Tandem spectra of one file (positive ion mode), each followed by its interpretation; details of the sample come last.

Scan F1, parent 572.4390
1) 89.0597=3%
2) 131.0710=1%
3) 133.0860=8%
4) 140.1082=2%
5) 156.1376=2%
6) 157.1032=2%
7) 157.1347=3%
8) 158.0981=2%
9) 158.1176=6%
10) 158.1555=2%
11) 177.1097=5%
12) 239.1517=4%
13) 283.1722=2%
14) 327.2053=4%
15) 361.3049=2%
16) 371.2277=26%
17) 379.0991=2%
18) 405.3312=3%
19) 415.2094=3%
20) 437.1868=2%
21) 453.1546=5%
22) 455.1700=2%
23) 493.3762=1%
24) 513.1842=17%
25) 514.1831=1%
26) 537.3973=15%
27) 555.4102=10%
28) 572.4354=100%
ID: Losses from the precursor: NH3 to 555.4102. Low-mass fragments fit 131.0710 C6H11O3+, 89.0597 C4H9O2+. No confident formula. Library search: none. It comes off at 0.6 min.

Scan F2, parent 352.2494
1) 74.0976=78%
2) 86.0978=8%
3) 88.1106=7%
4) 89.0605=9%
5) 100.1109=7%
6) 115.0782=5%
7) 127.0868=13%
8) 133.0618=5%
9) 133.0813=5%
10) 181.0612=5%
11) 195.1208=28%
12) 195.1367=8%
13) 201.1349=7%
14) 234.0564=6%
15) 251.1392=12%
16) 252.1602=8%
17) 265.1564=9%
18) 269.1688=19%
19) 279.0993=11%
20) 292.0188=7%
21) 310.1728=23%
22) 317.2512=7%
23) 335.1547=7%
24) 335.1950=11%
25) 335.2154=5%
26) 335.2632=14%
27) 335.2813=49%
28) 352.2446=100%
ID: Low-mass fragments fit 100.1109 C6H14N+, 89.0605 C4H9O2+, 74.0976 C4H12N+. No confident formula. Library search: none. It comes off at 1.1 min.

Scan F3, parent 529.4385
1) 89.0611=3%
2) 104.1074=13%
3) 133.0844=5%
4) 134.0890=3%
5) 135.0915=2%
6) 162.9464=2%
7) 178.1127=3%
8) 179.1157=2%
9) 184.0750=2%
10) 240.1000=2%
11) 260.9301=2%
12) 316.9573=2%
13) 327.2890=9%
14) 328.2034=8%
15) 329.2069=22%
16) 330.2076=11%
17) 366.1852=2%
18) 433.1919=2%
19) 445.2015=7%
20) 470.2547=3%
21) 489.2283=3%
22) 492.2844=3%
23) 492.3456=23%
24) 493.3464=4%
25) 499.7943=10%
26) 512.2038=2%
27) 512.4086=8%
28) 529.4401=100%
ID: Low-mass fragments fit 135.0915 C8H11N2+, 104.1074 C5H14NO+. Often a marker: 104.1074 (choline); isomers are possible. No confident formula. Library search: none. It comes off at 2.0 min.

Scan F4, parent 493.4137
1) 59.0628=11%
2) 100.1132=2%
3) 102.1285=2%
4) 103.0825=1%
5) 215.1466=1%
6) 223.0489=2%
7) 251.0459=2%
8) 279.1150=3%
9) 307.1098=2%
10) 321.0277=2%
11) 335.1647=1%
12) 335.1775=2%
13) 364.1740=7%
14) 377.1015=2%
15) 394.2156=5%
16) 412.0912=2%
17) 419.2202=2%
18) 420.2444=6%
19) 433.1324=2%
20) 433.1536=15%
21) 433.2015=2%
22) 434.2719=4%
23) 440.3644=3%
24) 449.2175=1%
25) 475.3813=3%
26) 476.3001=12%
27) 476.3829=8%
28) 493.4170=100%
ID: Low-mass fragments fit 102.1285 C6H16N+, 100.1132 C6H14N+. No confident formula. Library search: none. It comes off at 2.4 min.

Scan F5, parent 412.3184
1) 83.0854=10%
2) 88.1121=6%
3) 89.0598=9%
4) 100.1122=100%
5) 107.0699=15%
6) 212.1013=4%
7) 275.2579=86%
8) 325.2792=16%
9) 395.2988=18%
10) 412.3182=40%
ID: Low-mass fragments fit 107.0699 C4H11O3+, 100.1122 C6H14N+, 89.0598 C4H9O2+, 88.1121 C5H14N+, 83.0854 C6H11+. No confident formula. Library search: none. It comes off at 3.0 min.

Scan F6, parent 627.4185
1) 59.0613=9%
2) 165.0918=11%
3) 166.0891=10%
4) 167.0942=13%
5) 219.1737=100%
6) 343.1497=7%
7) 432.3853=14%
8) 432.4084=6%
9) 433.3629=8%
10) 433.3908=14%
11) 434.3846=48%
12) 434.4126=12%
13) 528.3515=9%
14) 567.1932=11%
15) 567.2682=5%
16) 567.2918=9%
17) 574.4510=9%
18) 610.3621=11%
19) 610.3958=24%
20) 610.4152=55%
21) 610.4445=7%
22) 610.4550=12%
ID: Low-mass fragments fit 59.0613 C2H7N2+. Tentative formulas, best first: C33H59N2O9+ (score 0.09, explains 73%). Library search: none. It comes off at 3.0 min.

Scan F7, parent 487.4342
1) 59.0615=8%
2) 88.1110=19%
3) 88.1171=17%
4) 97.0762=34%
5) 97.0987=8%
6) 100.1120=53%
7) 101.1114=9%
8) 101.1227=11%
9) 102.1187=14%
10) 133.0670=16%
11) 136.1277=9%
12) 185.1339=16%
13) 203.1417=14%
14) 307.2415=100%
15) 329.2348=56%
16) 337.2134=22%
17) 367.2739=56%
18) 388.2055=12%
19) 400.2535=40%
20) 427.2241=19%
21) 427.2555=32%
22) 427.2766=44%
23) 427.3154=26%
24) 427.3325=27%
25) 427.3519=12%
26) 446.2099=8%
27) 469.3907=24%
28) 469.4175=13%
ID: Low-mass fragments fit 100.1120 C6H14N+, 97.0762 C5H9N2+, 88.1110 C5H14N+, 59.0615 C2H7N2+. No confident formula. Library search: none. It comes off at 3.3 min.

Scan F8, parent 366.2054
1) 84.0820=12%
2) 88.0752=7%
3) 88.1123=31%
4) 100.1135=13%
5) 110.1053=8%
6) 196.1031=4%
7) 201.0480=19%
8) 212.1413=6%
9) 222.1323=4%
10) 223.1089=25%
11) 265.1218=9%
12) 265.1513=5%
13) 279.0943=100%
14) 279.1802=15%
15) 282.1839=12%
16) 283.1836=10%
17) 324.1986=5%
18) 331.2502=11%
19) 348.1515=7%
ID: Low-mass fragments fit 88.1123 C5H14N+, 88.0752 C4H10NO+. No confident formula. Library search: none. It comes off at 3.6 min.

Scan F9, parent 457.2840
1) 88.1121=12%
2) 289.0943=21%
3) 311.0919=6%
4) 323.2273=6%
5) 334.8845=4%
6) 337.2387=39%
7) 345.1609=33% (C20H26O3P+)
8) 397.2903=35%
9) 401.2235=100% (C24H34O3P+ (loss of C4H8))
ID: Ion formula probably C28H42O3P+. This scan alone may not settle the call. It comes off at 3.7 min.
Candidates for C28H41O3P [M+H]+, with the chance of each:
- CC(C)(C)c1cc(C(C)(C)C)c2op(O)oc3c(C(C)(C)C)cc(C(C)(C)C)cc3c2c1 (15%)
- other (85%)

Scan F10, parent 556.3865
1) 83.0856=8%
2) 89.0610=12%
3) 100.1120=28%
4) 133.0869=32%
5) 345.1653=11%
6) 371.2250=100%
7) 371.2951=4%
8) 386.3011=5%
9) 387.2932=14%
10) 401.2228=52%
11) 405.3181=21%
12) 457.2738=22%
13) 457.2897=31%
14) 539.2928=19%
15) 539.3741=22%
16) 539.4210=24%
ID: Low-mass fragments fit 100.1120 C6H14N+, 83.0856 C6H11+. No confident formula. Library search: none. It comes off at 3.7 min.

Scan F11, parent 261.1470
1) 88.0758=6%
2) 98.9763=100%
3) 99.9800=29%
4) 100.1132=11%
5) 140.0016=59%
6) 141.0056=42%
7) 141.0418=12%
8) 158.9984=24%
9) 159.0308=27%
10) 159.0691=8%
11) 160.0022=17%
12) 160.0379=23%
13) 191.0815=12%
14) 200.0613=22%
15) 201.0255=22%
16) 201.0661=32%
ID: Low-mass fragments fit 100.1132 C6H14N+, 88.0758 C4H10NO+. No confident formula. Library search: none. It comes off at 4.9 min.

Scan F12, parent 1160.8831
1) 184.0700=17%
2) 570.5182=7%
3) 718.5820=8%
4) 731.6003=94%
5) 732.5892=13%
6) 732.6116=5% (C45H82NO6+)
7) 747.4753=9% (C39H72O11P+)
8) 753.5826=100%
9) 754.5887=13%
10) 755.6085=5% (C48H84O4P+)
11) 758.5617=4%
12) 766.5784=18%
13) 767.5777=7%
14) 780.5656=5%
15) 784.5720=35%
16) 784.6014=14%
17) 785.5712=10%
18) 788.5657=4%
19) 806.5602=56%
20) 808.5593=6%
ID: Ion formula probably C68H123NO11P+. It comes off at 6.5 min.

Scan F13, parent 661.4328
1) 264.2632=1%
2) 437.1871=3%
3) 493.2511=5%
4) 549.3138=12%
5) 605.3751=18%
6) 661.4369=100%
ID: Tentative formulas, best first: C31H65O14+ (score 0.12, explains 92%). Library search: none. It comes off at 7.0 min.

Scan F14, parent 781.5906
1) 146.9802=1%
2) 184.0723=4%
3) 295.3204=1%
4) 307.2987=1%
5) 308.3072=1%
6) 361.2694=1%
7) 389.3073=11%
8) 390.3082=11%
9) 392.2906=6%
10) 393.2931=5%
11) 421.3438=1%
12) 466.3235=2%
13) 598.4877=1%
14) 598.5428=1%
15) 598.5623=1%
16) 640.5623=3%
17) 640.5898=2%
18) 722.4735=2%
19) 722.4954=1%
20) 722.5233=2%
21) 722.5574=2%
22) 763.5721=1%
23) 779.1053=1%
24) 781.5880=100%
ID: Ion formula probably C45H83NO7P+. The selected precursor is its M+1 isotope peak. It comes off at 7.7 min.

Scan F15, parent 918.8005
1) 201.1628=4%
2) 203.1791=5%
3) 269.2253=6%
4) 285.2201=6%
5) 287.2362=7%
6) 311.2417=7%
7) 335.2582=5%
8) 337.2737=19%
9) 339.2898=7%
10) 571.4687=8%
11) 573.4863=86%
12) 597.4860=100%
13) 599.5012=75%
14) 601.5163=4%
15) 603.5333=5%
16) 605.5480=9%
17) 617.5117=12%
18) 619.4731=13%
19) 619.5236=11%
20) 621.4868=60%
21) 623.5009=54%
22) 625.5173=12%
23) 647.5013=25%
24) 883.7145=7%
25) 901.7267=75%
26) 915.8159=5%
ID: Ion formula probably C57H106NO7+. The selected precursor is its M+2 isotope peak. It comes off at 9.8 min.

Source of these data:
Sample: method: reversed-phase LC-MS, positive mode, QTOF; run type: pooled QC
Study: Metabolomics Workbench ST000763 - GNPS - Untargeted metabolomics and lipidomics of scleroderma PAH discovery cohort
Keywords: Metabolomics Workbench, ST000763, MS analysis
